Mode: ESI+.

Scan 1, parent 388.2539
45.0341 = 53 (C2H5O+) | 55.0531 = 12 (C4H7+) | 57.0321 = 13 |
59.0601 = 69 | 81.0716 = 11 | 85.0276 = 100 (C4H5O2+) |
89.0596 = 96 (C4H9O2+ (*CCOCCO)) | 95.0862 = 16 (C7H11+) | 123.0786 = 14 |
131.0706 = 10 (C6H11O3+) | 133.0854 = 77 (C6H13O3+ (*CCOCCOCCO)) | 135.1024 = 12 (C6H15O3+ (*CCOCCOCCO)) |
159.0777 = 12 | 177.1093 = 15 | 195.1205 = 15 |
309.1886 = 16 (C14H29O7+ (*CCOCCOCCOCCOCCOCCOCCO)) | 332.1341 = 13 | 371.2300 = 13
Interpretation: [M+NH4]+ of C16H34O9, probably Octaethylene glycol, OCCOCCOCCOCCOCCOCCOCCOCCO. Observed at 296 s.
Chance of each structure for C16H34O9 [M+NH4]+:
- Octaethylene glycol, OCCOCCOCCOCCOCCOCCOCCOCCO (0.82)
- not listed (0.18)

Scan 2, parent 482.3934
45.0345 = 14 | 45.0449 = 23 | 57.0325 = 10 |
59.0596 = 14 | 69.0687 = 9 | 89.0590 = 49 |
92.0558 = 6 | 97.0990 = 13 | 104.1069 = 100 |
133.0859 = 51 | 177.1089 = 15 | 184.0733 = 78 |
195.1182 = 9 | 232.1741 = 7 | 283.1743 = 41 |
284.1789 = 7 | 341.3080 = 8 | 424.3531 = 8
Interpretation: Small ions: 104.1069 C5H14NO+, 89.0590 C4H9O2+, 69.0687 C5H9+, 59.0596 C2H7N2+, 57.0325 C3H5O+, 45.0345 C2H5O+. Often a marker: 104.1069 (choline), 89.0590 (polyethylene glycol unit); isomers are possible. Observed at 297 s.

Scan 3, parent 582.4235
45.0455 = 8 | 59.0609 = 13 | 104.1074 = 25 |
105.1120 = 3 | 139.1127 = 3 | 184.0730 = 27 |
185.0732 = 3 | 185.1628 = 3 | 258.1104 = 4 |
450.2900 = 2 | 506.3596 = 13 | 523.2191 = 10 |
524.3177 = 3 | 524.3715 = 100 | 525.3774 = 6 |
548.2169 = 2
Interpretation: Small ions: 104.1074 C5H14NO+, 59.0609 C2H7N2+. Often a marker: 104.1074 (choline); isomers are possible. Observed at 300 s.

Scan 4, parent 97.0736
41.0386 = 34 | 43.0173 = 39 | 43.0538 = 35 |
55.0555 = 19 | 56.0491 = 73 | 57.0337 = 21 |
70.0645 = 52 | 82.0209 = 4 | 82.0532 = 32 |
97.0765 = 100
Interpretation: Small ions: 70.0645 C4H8N+, 43.0538 C3H7+. Often a marker: 70.0645 (proline immonium); isomers are possible. Observed at 302 s.

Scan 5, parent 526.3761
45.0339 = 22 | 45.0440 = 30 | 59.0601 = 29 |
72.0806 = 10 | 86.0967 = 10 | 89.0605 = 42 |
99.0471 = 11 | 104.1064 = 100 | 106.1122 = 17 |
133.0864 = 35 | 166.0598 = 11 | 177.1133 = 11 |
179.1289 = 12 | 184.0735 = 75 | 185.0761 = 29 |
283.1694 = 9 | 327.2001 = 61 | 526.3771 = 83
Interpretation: Small ions: 133.0864 C6H13O3+, 104.1064 C5H14NO+, 89.0605 C4H9O2+, 86.0967 C5H12N+, 72.0806 C4H10N+, 59.0601 C2H7N2+, 45.0339 C2H5O+. Often a marker: 133.0864 (polyethylene glycol unit), 104.1064 (choline), 89.0605 (polyethylene glycol unit); isomers are possible. Observed at 304 s.

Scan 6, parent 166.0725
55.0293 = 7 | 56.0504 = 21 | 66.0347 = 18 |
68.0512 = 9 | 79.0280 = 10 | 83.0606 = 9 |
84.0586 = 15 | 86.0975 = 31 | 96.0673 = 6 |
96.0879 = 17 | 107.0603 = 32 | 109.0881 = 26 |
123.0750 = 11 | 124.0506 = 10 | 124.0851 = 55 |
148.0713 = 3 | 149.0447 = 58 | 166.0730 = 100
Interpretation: C6H8N5O+; most likely C6H7N5O as [M+H]+. No structure assigned. Observed at 306 s.

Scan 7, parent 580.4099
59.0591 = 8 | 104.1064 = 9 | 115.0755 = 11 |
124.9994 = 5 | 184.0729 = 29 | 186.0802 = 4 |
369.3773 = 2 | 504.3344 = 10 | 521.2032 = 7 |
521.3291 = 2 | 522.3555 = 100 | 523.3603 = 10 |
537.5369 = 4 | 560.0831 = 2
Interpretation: Small ions: 104.1064 C5H14NO+, 59.0591 C2H7N2+. Observed at 306 s.

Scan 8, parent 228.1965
60.0809 = 4 (C3H10N+) | 67.0520 = 6 | 71.0474 = 5 |
81.0694 = 18 (C6H9+) | 83.0841 = 37 | 95.0852 = 100 (C7H11+) |
95.1218 = 3 | 109.1001 = 34 (C8H13+) | 119.0830 = 25 |
123.1164 = 14 (C9H15+) | 133.1010 = 16 (C10H13+) | 146.0984 = 11 |
175.1439 = 8 | 187.0934 = 9 | 210.1089 = 6 |
210.1870 = 3
Interpretation: Best ion formula, uncertain: C13H26NO2+. This spectrum alone may not be enough to confirm it. Observed at 307 s.

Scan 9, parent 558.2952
45.0432 = 10 | 46.0434 = 12 | 59.0606 = 20 |
86.0972 = 21 (C5H12N+) | 100.1141 = 4 | 104.1073 = 100 (C5H14NO+) |
151.0688 = 4 | 172.1464 = 7 | 175.0966 = 10 (C8H15O4+) |
204.1038 = 4 | 393.2564 = 4 | 396.1450 = 7 |
460.2958 = 5 (C22H48KNO4P+) | 462.3423 = 4 | 499.2228 = 37 (C23H41KO7P+) |
500.2285 = 5 | 500.3474 = 5 | 558.2930 = 37 (precursor)
Interpretation: Tentatively the lipid LPC 18:2 (C26H50NO7P, [M+K]+). Observed at 308 s.

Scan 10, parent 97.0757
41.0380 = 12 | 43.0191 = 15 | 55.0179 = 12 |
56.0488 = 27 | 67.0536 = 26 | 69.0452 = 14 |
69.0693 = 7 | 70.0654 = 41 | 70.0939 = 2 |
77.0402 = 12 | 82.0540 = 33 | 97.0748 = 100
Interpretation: Composition C5H9N2+; not identified further. Observed at 310 s.

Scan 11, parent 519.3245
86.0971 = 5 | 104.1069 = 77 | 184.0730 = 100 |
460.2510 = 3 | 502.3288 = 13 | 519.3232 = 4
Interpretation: Candidate ion formulas, none certain: C29H47N2O4S+ (score 0.13, explains 83%). Small ions: 104.1069 C5H14NO+, 86.0971 C5H12N+. Often a marker: 104.1069 (choline); isomers are possible. Observed at 311 s.

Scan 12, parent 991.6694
184.0728 = 14 (C5H15NO4P+) | 184.1049 = 2 | 330.3287 = 7 |
354.3537 = 3 | 372.2599 = 4 | 496.3405 = 30 |
496.8117 = 1 | 524.3587 = 1 | 599.4425 = 6 |
600.4474 = 2 | 891.9212 = 2 | 991.6700 = 100 (precursor)
Interpretation: Best ion formula, uncertain: C48H101N2O14P2+. Observed at 314 s.

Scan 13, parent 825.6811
86.0962 = 2 | 184.0732 = 100 (C5H15NO4P+) | 185.0774 = 6 |
807.6602 = 3 | 825.6805 = 49 (precursor)
Interpretation: Best ion formula, uncertain: C48H94N2O6P+. Observed at 316 s.

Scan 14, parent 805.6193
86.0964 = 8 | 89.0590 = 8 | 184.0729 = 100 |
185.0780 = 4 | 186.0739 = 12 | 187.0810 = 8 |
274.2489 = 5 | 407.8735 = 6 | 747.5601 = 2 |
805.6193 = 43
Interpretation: Small ions: 89.0590 C4H9O2+, 86.0964 C5H12N+. Observed at 318 s.

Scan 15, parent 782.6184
184.0731 = 100 (C5H15NO4P+) | 185.0760 = 3 | 782.6184 = 13 (precursor)
Interpretation: C44H85N3O6P+; most likely C44H81N2O6P as [M+NH4]+. No structure assigned. Observed at 322 s.

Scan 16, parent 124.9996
42.0347 = 42 | 45.0339 = 100 (C2H5O+) | 56.0572 = 11 |
62.9619 = 3 | 68.0491 = 2 | 69.0454 = 5 |
80.9727 = 49 (H2O3P+) | 84.0424 = 14 | 84.0612 = 3 |
85.0266 = 3 | 98.9842 = 88 (H4O4P+) | 108.0600 = 3 |
124.9963 = 14
Interpretation: C2H6O4P+; most likely C2H5O4P as [M+H]+. No structure assigned. Observed at 331 s.
Chance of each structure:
- O=P1(O)OCCO1 as [M+H]+ (0.22)
- 2-Hydroxyethyl phosphate, O=P(O)(O)OCCO as [M+H-H2O]+ (0.08)
- not listed (0.70)

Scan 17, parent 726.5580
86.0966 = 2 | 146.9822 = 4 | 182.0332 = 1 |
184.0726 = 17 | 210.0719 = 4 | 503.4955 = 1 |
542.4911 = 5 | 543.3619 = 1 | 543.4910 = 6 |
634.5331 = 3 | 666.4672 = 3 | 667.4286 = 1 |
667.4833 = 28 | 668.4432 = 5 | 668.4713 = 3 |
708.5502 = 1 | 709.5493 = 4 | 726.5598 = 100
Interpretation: Precursor loses C3H9N to 667.4833. Small ions: 86.0966 C5H12N+. Observed at 333 s.

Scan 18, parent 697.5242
45.0450 = 6 | 146.9818 = 4 (C2H5NaO4P+) | 193.1928 = 6 |
212.1392 = 4 | 277.2613 = 3 (C16H34N2Na+) | 307.2334 = 3 (C16H32N2NaO2+) |
440.3431 = 1 | 492.4777 = 1 | 514.4525 = 15 |
514.7033 = 1 | 594.4202 = 1 | 607.2660 = 1 |
615.2869 = 3 | 638.4539 = 33 (C34H66NNaO6P+) | 639.4485 = 10 (C33H65N2NaO6P+) |
642.1724 = 1 | 655.4117 = 1 | 697.5237 = 100 (precursor)
Interpretation: Likely the lipid SM 32:1;O2 (C37H75N2O6P, [M+Na]+). Observed at 336 s.

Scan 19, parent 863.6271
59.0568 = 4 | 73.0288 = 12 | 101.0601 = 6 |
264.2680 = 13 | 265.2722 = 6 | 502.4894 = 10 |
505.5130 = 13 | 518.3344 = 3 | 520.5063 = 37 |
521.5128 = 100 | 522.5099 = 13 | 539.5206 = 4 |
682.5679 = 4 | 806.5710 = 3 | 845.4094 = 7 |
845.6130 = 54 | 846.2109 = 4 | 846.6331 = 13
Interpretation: Precursor loses H2O to 845.6130. Small ions: 73.0288 C3H5O2+. Observed at 337 s.

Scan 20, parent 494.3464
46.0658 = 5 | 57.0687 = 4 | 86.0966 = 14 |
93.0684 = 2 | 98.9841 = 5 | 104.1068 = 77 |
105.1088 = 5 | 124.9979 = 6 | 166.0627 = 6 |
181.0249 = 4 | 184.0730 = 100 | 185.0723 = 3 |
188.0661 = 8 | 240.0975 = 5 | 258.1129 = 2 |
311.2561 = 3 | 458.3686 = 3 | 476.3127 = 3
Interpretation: Small ions: 104.1068 C5H14NO+, 86.0966 C5H12N+, 46.0658 C2H8N+. Often a marker: 104.1068 (choline); isomers are possible. Observed at 341 s.

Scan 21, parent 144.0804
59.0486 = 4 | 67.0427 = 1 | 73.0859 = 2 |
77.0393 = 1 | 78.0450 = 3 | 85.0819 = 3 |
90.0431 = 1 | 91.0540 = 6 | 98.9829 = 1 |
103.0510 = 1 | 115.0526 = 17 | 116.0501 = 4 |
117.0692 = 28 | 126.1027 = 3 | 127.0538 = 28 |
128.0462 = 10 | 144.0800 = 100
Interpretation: Precursor loses NH3 to 127.0538, HCN to 117.0692. Small ions: 127.0538 C10H7+, 116.0501 C8H6N+, 91.0540 C7H7+. Often a marker: 91.0540 (benzyl or tropylium); isomers are possible. Observed at 342 s.

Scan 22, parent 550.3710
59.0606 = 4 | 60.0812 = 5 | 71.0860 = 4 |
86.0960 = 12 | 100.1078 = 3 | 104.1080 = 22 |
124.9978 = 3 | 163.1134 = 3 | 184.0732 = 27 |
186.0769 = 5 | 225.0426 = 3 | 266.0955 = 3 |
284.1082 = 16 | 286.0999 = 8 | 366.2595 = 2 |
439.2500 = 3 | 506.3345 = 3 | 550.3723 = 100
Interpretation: Small ions: 104.1080 C5H14NO+, 86.0960 C5H12N+, 71.0860 C5H11+, 60.0812 C3H10N+, 59.0606 C2H7N2+. Often a marker: 104.1080 (choline); isomers are possible. Observed at 343 s.

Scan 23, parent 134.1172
42.0334 = 5 (C2H4N+) | 45.0334 = 6 (C2H5O+) | 46.0360 = 2 |
58.0646 = 4 | 64.9269 = 6 | 72.0808 = 37 (C4H10N+) |
74.0583 = 5 | 78.9834 = 5 | 79.0524 = 3 |
86.0962 = 100 (C5H12N+) | 89.9408 = 4 | 90.0914 = 27 (C4H12NO+) |
106.0603 = 2 | 134.1163 = 16 (precursor)
Interpretation: C6H16NO2+; most likely C6H15NO2 as [M+H]+. No structure assigned. Likely class: Organonitrogen compounds. Observed at 345 s.

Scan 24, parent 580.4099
45.0444 = 5 | 60.0648 = 9 | 60.0793 = 4 |
81.0701 = 3 | 104.1067 = 24 (C5H14NO+) | 105.1117 = 2 |
171.1015 = 5 (C9H15O3+) | 184.0735 = 100 (C5H15NO4P+) | 185.0756 = 16 |
186.0769 = 10 | 504.3347 = 15 | 521.3404 = 4 |
522.3509 = 100 (C26H53NO7P+) | 523.3546 = 9 | 543.0498 = 4
Interpretation: Best ion formula, uncertain: C28H59N3O7P+. Observed at 347 s.

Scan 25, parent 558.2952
59.0483 = 6 (C3H7O+) | 71.0857 = 4 (C5H11+) | 86.0960 = 14 (C5H12N+) |
89.0560 = 2 | 104.1063 = 13 (C5H14NO+) | 117.0909 = 4 (C6H13O2+) |
162.9555 = 39 (C2H5KO4P+) | 184.0733 = 13 | 187.0766 = 2 |
209.1576 = 5 | 223.1404 = 4 | 265.1671 = 5 |
337.2762 = 3 | 375.0301 = 8 | 499.2235 = 100 (C23H41KO7P+) |
500.2231 = 17 | 558.2946 = 79 (precursor)
Interpretation: Likely the lipid LPC 18:2 (C26H50NO7P, [M+K]+). Observed at 347 s.

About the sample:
Source: Homo sapiens
Instrument: 6545 Q-TOF LC/MS
Sample: dose: 2 uL injection
Study: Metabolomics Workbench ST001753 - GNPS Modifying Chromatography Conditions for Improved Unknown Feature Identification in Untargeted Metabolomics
Keywords: GNPS
Accession: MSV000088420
